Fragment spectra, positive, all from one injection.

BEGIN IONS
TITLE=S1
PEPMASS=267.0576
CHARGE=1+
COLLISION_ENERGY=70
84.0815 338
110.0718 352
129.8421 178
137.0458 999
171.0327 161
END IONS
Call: Ion formula C9H12N2NaO6+; adduct and structure open. Another ion of the same compound would help confirm this. RT = 5.7 min

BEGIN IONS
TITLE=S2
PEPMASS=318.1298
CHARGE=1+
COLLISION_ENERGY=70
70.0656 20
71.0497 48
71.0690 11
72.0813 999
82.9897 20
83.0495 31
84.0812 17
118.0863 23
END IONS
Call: Tentative formulas, best first: C10H25NO8P+, score 0.62. The first would be C10H24NO8P as [M+H]+. If C10H25NO8P+: peaks explained: 72.0813 C4H10N+, 71.0497 C4H7O+. RT = 5.7 min

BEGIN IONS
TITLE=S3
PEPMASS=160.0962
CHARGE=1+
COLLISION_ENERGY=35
54.9743 129
61.0157 159
72.0450 208 C3H6NO+ (loss of C4H8O2)
88.0221 532
98.0604 241 C5H8NO+ (loss of C2H6O2)
98.0968 329 C6H12N+ (loss of CH2O3)
102.0916 216 C5H12NO+ (loss of C2H2O2)
116.0165 999
116.0710 720 C5H10NO2+ (loss of C2H4O)
126.0553 296 C6H8NO2+ (loss of CH6O)
144.0656 574 C6H10NO3+ (loss of CH4)
END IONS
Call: Best ion formula, uncertain: C7H14NO3+. Confidence 0.65. RT = 5.7 min

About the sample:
Species: Mus musculus
Mass spectrometer: Thermo Q Exactive Orbitrap
Preparation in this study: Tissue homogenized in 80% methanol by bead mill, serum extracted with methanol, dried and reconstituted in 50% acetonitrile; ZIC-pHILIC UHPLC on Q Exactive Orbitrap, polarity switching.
Health: diabetic pregnancy (hyperglycemic)
Time: embryonic day 18
Genotype: Akita diabetic dam
Material: maternal serum
Treatment: 13C-glucose infusion of dam for 3 hours
Dataset: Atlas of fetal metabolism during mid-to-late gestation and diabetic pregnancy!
